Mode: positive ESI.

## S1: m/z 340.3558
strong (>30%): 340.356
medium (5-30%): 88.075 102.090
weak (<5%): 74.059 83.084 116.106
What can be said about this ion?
[M+H]+ of C22H45NO; a weak lead is Docosanamide, CCCCCCCCCCCCCCCCCCCCCC(N)=O or something close to it. Class: Fatty Acyls. Estimated probability 0.69. RT 19.1 min.
Structure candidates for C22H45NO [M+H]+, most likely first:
- 69% Docosanamide, CCCCCCCCCCCCCCCCCCCCCC(N)=O
- 3% amylamine-C17:0, CCCCCCCCCCCCCCCCC(=O)NCCCCC
- 28% not listed
Fragment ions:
- 74.059: C3H8NO+
- 83.084: C6H11+
- 88.075: C4H10NO+
- 102.090: C5H12NO+
- 116.106: C6H14NO+
- 340.356: precursor

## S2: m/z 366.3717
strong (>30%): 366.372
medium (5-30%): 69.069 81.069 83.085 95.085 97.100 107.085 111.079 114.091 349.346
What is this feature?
Likely formula C24H47NO ([M+H]+, ion C24H48NO+). Class: Fatty Acyls. Estimated probability 0.92. RT 19.2 min.
Fragment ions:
- 69.069: C5H9+
- 81.069: C6H9+
- 83.085: C6H11+
- 95.085: C7H11+
- 97.100: C7H13+
- 107.085: C8H11+
- 111.079: C7H11O+
- 114.091: C6H12NO+
- 349.346: C24H45O+ (loss of NH3)
- 366.372: precursor

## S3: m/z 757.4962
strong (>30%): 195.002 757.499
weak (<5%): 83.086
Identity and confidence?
Likely formula C39H75O10P ([M+Na]+, ion C39H75NaO10P+). Estimated probability 0.98. RT 19.2 min.
Fragment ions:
- 83.086: C6H11+
- 195.002: C3H9NaO6P+
- 757.499: precursor

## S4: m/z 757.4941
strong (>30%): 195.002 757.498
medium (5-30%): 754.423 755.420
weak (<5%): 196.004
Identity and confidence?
Best ion formula, uncertain: C39H75NaO10P+. RT 19.2 min.
Fragment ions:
- 195.002: C3H9NaO6P+
- 757.498: precursor

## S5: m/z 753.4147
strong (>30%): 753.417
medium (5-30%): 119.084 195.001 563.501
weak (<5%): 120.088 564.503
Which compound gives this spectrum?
Reads as siloxane background ion. A better scan would help confirm this. Estimated probability 0.93. RT 19.3 min.

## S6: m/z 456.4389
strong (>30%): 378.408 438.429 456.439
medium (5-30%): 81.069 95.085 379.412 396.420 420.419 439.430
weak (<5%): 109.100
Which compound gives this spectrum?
Probably Cer 28:0;O2, C28H57NO3, as [M+H]+. Estimated probability 0.84. RT 19.3 min.
Fragment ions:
- 81.069: C6H9+
- 95.085: C7H11+
- 109.100: C8H13+
- 378.408: C26H52N+ (loss of C2H6O3)
- 396.420: C26H54NO+ (loss of C2H4O2)
- 420.419: C28H54NO+ (loss of 2 H2O)
- 438.429: C28H56NO2+ (loss of H2O)
- 456.439: precursor

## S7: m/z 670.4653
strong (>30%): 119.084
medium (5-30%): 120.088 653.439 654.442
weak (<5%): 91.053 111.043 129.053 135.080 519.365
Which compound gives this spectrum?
Best ion formula, uncertain: C40H64NO7+. Estimated probability 0.77. RT 19.3 min.
Fragment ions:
- 119.084: C9H11+
- 129.053: C6H9O3+
- 653.439: C40H61O7+ (loss of NH3)

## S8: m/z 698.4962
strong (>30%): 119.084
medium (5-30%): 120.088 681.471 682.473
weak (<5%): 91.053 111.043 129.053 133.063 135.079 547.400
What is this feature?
Likely formula C42H64O7 ([M+NH4]+, ion C42H68NO7+). Estimated probability 0.72. RT 20.1 min.
Structure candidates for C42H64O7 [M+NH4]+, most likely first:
- 33% CCCCCCCCCCCCCCCCCC(=O)OCC(O)C1OC(c2ccc(C)c(C)c2)OC2COC(c3ccc(C)c(C)c3)OC21
- 67% not listed
Fragment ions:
- 119.084: C9H11+
- 129.053: C6H9O3+
- 681.471: C42H65O7+ (loss of NH3)

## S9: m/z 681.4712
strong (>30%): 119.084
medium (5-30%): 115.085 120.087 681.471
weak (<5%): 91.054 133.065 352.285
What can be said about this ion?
Best ion formula, uncertain: C42H65O7+. Another ion of the same compound would help confirm this. Estimated probability 0.71. RT 20.1 min.
Fragment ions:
- 119.084: C9H11+
- 681.471: precursor

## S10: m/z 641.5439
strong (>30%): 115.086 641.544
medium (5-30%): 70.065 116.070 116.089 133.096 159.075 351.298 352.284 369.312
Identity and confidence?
Likely formula C37H72N2O6 ([M+H]+, ion C37H73N2O6+). Class: Carboxylic acids and derivatives. Estimated probability 0.84. RT 21.5 min.
Fragment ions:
- 70.065: C4H8N+
- 115.086: C5H11N2O+
- 116.070: C5H10NO2+
- 133.096: C5H13N2O2+
- 159.075: C6H11N2O3+
- 351.298: C21H39N2O2+
- 352.284: C21H38NO3+
- 369.312: C21H41N2O3+
- 641.544: precursor

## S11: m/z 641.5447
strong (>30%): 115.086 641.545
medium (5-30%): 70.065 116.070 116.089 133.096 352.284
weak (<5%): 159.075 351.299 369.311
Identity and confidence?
Likely formula C37H72N2O6 ([M+H]+, ion C37H73N2O6+). Class: Carboxylic acids and derivatives. Estimated probability 0.84. RT 22.0 min.
Fragment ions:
- 70.065: C4H8N+
- 115.086: C5H11N2O+
- 116.070: C5H10NO2+
- 133.096: C5H13N2O2+
- 159.075: C6H11N2O3+
- 351.299: C21H39N2O2+
- 352.284: C21H38NO3+
- 369.311: C21H41N2O3+
- 641.545: precursor

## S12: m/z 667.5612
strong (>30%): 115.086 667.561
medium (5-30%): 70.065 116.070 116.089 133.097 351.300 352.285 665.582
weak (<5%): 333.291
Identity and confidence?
Likely formula C39H74N2O6 ([M+H]+, ion C39H75N2O6+). Class: Carboxylic acids and derivatives. Estimated probability 0.87. RT 22.0 min.
Structure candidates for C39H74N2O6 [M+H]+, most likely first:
- 11% CCCCCCC=CCCCCCCCC(O)CC(=O)OC(CCCCCCCCCCCCC)CC(=O)NC(CCCN)C(=O)O (in silico)
- 89% not listed
Fragment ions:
- 70.065: C4H8N+
- 115.086: C5H11N2O+
- 116.070: C5H10NO2+
- 133.097: C5H13N2O2+
- 333.291: C21H37N2O+
- 352.285: C21H38NO3+
- 667.561: precursor

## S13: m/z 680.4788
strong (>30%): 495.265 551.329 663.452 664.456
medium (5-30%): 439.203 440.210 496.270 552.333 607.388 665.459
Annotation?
Tentatively Tris(2,4-di-tert-butylphenyl)phosphate, CC(C)(C)c1ccc(OP(=O)(Oc2ccc(C(C)(C)C)cc2C(C)(C)C)Oc2ccc(C(C)(C)C)cc2C(C)(C)C)c(C(C)(C)C)c1 (C42H63O4P, [M+NH4]+). Class: Organic phosphoric acids and derivatives. Estimated probability 0.64. RT 22.5 min.
Structure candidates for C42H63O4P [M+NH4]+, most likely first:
- 64% Tris(2,4-di-tert-butylphenyl)phosphate, CC(C)(C)c1ccc(OP(=O)(Oc2ccc(C(C)(C)C)cc2C(C)(C)C)Oc2ccc(C(C)(C)C)cc2C(C)(C)C)c(C(C)(C)C)c1
- 36% not listed
Fragment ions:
- 439.203: C26H32O4P+
- 495.265: C30H40O4P+
- 551.329: C34H48O4P+
- 607.388: C38H56O4P+ (loss of C4H11N)
- 663.452: C42H64O4P+ (loss of NH3)

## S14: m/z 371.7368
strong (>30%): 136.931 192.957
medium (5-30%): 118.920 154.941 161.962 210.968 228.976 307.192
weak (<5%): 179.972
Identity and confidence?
Reads as inorganic or metal-containing ion. Estimated probability 0.80. RT 22.9 min.

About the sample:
Species: Burkholderia
Mass spectrometer: impact
Sample metadata: extract: ethyl acetate; medium: LB; strain: Burkholderia cenocepacia C5424; time: 48 h
Title: Burkholderia trimethoprim LB
Accession: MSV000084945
